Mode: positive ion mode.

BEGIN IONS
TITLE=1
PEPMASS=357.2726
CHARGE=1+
84.080 6 C5H10N+
88.075 11 C4H10NO+
91.054 10 C7H7+
93.069 65 C7H9+
95.049 5 C6H7O+
95.085 4 C7H11+
111.080 21 C7H11O+
112.075 12 C6H10NO+
114.091 44 C6H12NO+
130.085 16 C6H12NO2+
138.127 5 C9H16N+
147.112 100 C6H15N2O2+
159.112 4 C7H15N2O2+
197.164 12 C11H21N2O+
215.174 71 C11H23N2O2+
257.184 21 C13H25N2O3+
271.200 9 C14H27N2O3+
325.247 37 C18H33N2O3+
END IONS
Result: C19H37N2O4+; most likely C19H36N2O4 as [M+H]+. No structure assigned. Confidence 0.85. Elutes at 217 s.

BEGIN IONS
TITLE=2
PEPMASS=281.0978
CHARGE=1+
81.070 5 C6H9+
83.010 6 C2H4NaO2+
93.069 8 C7H9+
95.049 6 C6H7O+
107.085 9 C8H11+
111.080 18 C7H11O+
125.059 5 C7H9O2+
125.095 5 C8H13O+
134.033 5
135.080 5 C9H11O+
153.090 14 C9H13O2+
172.988 7
217.037 10
221.078 7
235.047 7
240.006 6
263.124 6
281.098 100 C12H18NaO6+ (precursor)
END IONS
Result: C12H18NaO6+; most likely C12H18O6 as [M+Na]+. No structure assigned. Confidence 0.83. Elutes at 198 s.

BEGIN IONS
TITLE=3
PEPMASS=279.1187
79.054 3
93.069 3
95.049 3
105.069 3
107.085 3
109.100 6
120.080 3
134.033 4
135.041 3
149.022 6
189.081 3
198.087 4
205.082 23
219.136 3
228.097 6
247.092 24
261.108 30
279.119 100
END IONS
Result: Precursor loses H2O to 261.108, CH4O to 247.092. Formula candidates: C13H20NaO5+ (score 0.56, explains 89%). If right, neutral C13H20O5, [M+Na]+. Under C13H20NaO5+: main product ions: 261.108 C13H18NaO4+, 247.092 C12H16NaO4+, 205.082 C10H14NaO3+, 149.022 C8H5O3+, 135.041 C6H8NaO2+, 109.100 C8H13+, 107.085 C8H11+, 105.069 C8H9+, 95.049 C6H7O+, 93.069 C7H9+, 79.054 C6H7+. Elutes at 271 s.

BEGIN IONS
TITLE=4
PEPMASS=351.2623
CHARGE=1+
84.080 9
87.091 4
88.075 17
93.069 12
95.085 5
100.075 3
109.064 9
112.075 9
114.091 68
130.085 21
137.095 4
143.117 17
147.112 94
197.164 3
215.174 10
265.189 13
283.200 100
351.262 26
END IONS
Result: Precursor loses C5H8 to 283.200. Formula candidates: C20H35N2O3+ (score 0.63, explains 100%). If right, neutral C20H34N2O3, [M+H]+. Under C20H35N2O3+: fragment formulas: 283.200 C15H27N2O3+, 265.189 C15H25N2O2+, 215.174 C11H23N2O2+, 147.112 C6H15N2O2+, 143.117 C7H15N2O+, 137.095 C9H13O+, 130.085 C6H12NO2+, 114.091 C6H12NO+, 112.075 C6H10NO+, 109.064 C7H9O+, 95.085 C7H11+, 93.069 C7H9+, 88.075 C4H10NO+, 87.091 C4H11N2+, 84.080 C5H10N+. Elutes at 247 s.

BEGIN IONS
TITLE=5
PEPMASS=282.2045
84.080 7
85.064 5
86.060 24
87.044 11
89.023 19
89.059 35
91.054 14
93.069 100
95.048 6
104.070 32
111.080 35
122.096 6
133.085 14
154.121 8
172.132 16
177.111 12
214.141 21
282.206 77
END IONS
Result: Fragments with one fitting formula: 172.132 C9H18NO2+, 154.121 C9H16NO+, 133.085 C6H13O3+, 122.096 C8H12N+, 111.080 C7H11O+, 104.070 C4H10NO2+, 95.048 C6H7O+, 93.069 C7H9+, 91.054 C7H7+, 89.059 C4H9O2+, 89.023 C3H5O3+, 87.044 C4H7O2+, 86.060 C4H8NO+, 84.080 C5H10N+. Elutes at 203 s.

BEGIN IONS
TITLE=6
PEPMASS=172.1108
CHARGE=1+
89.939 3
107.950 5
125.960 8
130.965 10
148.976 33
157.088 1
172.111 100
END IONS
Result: Reads as inorganic or metal-containing ion. Confidence 0.80. Elutes at 179 s.

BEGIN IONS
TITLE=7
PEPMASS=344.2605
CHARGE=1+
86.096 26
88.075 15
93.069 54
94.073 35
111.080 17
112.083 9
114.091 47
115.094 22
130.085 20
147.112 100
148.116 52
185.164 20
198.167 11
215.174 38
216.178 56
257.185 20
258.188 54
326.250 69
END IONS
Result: Precursor loses H2O to 326.250. Fragments with one fitting formula: 147.112 C6H15N2O2+, 130.085 C6H12NO2+, 114.091 C6H12NO+, 111.080 C7H11O+, 93.069 C7H9+, 88.075 C4H10NO+, 86.096 C5H12N+. Elutes at 216 s.

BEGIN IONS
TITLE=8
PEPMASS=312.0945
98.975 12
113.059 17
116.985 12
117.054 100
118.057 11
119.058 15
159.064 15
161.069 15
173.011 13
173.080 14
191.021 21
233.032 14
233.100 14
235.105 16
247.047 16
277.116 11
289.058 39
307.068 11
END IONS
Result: Fragments with one fitting formula: 173.080 C8H13O4+, 159.064 C7H11O4+, 117.054 C5H9O3+, 113.059 C6H9O2+. Elutes at 260 s.

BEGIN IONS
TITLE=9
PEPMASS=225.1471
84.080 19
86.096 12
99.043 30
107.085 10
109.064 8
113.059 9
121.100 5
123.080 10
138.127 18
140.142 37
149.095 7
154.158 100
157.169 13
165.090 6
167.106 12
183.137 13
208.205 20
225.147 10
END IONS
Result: Precursor loses C2H2O to 183.137. Fragments with one fitting formula: 167.106 C10H15O2+, 165.090 C10H13O2+, 149.095 C10H13O+, 123.080 C8H11O+, 113.059 C6H9O2+, 109.064 C7H9O+, 107.085 C8H11+, 99.043 C5H7O2+, 86.096 C5H12N+. Elutes at 206 s.

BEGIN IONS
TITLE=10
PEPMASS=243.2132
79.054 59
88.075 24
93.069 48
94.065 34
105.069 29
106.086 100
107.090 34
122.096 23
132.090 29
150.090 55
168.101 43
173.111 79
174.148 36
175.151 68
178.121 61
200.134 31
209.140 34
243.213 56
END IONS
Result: Precursor loses C5H8 to 175.151. Elutes at 237 s.

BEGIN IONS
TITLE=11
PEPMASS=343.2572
84.080 10 C5H10N+
88.075 16 C4H10NO+
98.059 7 C5H8NO+
111.091 12 C6H11N2+
112.075 13 C6H10NO+
114.091 12 C6H12NO+
138.127 7 C9H16N+
139.086 11 C7H11N2O+
140.093 61
142.085 9 C7H12NO2+
154.109 8
157.096 65 C7H13N2O2+
225.158 11 C12H21N2O2+
243.169 100 C12H23N2O3+
257.184 19 C13H25N2O3+
311.231 20 C17H31N2O3+
325.248 13
343.258 17 C18H35N2O4+ (precursor)
END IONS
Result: Ion formula probably C18H35N2O4+. Confidence 0.77. Elutes at 250 s.

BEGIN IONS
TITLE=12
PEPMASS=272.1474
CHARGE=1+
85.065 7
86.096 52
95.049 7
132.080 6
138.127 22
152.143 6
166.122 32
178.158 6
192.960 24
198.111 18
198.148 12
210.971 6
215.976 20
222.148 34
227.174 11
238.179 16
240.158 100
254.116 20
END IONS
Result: Precursor loses C2H2O3 to 198.148. Formula candidates: C13H22NO5+ (score 0.67, explains 56%). Under C13H22NO5+: fragments: 198.148 C11H20NO2+, 198.111 C10H16NO3+, 166.122 C10H16NO+, 152.143 C10H18N+, 138.127 C9H16N+, 132.080 C9H10N+, 95.049 C6H7O+, 86.096 C5H12N+, 85.065 C5H9O+. Elutes at 183 s.

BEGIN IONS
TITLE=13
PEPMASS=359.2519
84.080 8 C5H10N+
88.075 16 C4H10NO+
89.059 10
93.069 33 C7H9+
103.038 20 C4H7O3+
111.080 10 C7H11O+
112.075 20 C6H10NO+
114.091 50 C6H12NO+
130.085 20 C6H12NO2+
147.112 100 C6H15N2O2+
159.112 8 C7H15N2O2+
197.164 18 C11H21N2O+
215.174 62 C11H23N2O2+
257.184 25 C13H25N2O3+
291.190 8 C13H27N2O5+
325.247 19
342.181 7
359.253 26 C18H35N2O5+ (precursor)
END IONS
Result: Ion formula probably C18H35N2O5+. Confidence 0.65. Elutes at 192 s.

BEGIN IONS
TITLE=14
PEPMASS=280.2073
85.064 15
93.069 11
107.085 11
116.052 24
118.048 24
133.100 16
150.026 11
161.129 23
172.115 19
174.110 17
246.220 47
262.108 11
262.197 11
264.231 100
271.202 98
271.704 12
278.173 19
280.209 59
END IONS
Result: Precursor loses H2O to 262.197, H2S to 246.220. Fragments with one fitting formula: 133.100 C10H13+, 107.085 C8H11+, 93.069 C7H9+. Elutes at 226 s.

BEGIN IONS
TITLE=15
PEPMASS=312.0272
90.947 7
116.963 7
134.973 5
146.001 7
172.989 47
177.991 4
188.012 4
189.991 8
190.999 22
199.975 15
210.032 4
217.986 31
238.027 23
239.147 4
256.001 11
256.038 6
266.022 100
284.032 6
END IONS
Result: Reads as iron adduct ion (FeC12H16O6+). Confidence 0.83. Elutes at 236 s.

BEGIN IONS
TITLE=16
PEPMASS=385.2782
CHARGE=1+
88.075 3
91.054 5 C7H7+
93.069 46 C7H9+
110.096 7 C7H12N+
111.080 17 C7H11O+
112.075 7 C6H10NO+
114.091 37 C6H12NO+
130.085 8 C6H12NO2+
131.117 19 C6H15N2O+
133.100 4
147.112 58 C6H15N2O2+
197.163 5 C11H21N2O+
215.174 32 C11H23N2O2+
239.173 5 C13H23N2O2+
257.184 62 C13H25N2O3+
324.262 4 C18H34N3O2+
325.246 100 C18H33N2O3+
367.296 12
END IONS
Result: C19H37N4O4+; most likely C19H36N4O4 as [M+H]+. No structure assigned. Confidence 0.83. Elutes at 181 s.

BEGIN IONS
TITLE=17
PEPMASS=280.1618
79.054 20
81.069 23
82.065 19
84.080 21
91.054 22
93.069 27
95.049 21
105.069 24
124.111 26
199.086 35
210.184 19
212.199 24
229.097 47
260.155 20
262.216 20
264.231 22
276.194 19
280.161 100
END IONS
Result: Precursor loses HF to 260.155. Fragments with one fitting formula: 124.111 C8H14N+, 95.049 C6H7O+, 93.069 C7H9+, 84.080 C5H10N+, 82.065 C5H8N+, 81.069 C6H9+, 79.054 C6H7+. Elutes at 271 s.

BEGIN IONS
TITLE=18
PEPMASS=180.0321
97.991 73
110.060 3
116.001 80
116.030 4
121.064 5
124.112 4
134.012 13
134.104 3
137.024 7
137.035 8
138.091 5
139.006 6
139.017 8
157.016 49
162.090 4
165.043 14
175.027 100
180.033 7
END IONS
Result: Reads as calcium adduct ion (CaC7H10NO2+). Confidence 0.53. Elutes at 237 s.

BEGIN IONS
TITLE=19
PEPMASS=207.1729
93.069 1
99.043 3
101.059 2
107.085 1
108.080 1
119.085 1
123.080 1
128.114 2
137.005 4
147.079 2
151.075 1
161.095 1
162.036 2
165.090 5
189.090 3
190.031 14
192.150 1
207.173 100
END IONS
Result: Ion formula probably C14H23O+. This spectrum alone may not be enough to confirm it. Elutes at 202 s.

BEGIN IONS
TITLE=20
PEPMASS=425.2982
84.080 5 C5H10N+
85.064 4 C5H9O+
87.091 3
88.075 11 C4H10NO+
99.043 9 C5H7O2+
101.059 7 C5H9O2+
112.075 6 C6H10NO+
113.059 4 C6H9O2+
114.091 28 C6H12NO+
130.085 16 C6H12NO2+
133.100 10 C10H13+
147.112 100 C6H15N2O2+
175.111 7 C12H15O+
193.121 5 C12H17O2+
197.163 8 C11H21N2O+
215.174 52 C11H23N2O2+
357.236 48 C18H33N2O5+
425.298 41 C23H41N2O5+ (precursor)
END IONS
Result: C23H41N2O5+; most likely C23H40N2O5 as [M+H]+. No structure assigned. Confidence 0.79. Elutes at 251 s.

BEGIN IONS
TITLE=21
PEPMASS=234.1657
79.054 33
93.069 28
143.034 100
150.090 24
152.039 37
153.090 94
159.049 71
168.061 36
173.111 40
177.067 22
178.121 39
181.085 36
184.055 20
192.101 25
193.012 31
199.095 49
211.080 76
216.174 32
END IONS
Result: Unknown. Elutes at 236 s.

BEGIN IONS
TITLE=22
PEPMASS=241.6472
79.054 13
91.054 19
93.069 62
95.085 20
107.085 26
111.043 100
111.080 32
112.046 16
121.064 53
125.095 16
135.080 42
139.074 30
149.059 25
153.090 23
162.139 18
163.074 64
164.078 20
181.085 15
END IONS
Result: Unknown. Elutes at 225 s.

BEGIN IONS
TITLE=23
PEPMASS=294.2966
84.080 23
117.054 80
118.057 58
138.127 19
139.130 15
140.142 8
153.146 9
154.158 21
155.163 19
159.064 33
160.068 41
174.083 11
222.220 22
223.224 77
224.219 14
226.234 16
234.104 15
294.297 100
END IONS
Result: Precursor loses C5H8 to 226.234. Fragments with one fitting formula: 84.080 C5H10N+. Elutes at 261 s.

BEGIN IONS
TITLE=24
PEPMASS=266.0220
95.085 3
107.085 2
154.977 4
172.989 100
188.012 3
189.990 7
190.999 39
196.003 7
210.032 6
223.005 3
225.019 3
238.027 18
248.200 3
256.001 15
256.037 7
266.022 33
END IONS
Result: Reads as iron adduct ion (FeC11H14O4+). Confidence 0.84. Elutes at 236 s.

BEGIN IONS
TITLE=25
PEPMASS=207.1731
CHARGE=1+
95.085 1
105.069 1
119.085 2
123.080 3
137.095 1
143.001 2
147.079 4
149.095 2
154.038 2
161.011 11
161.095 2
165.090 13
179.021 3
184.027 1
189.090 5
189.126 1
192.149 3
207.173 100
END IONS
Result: Ion formula probably C14H23O+. This spectrum alone may not be enough to confirm it. Elutes at 248 s.

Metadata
Source given for the study: environmental samples
Acquired on: Q Exactive
Material: sea spray aerosol
Setting: BEAST 2018 mesocosm experiment
Bloom: 1
Project: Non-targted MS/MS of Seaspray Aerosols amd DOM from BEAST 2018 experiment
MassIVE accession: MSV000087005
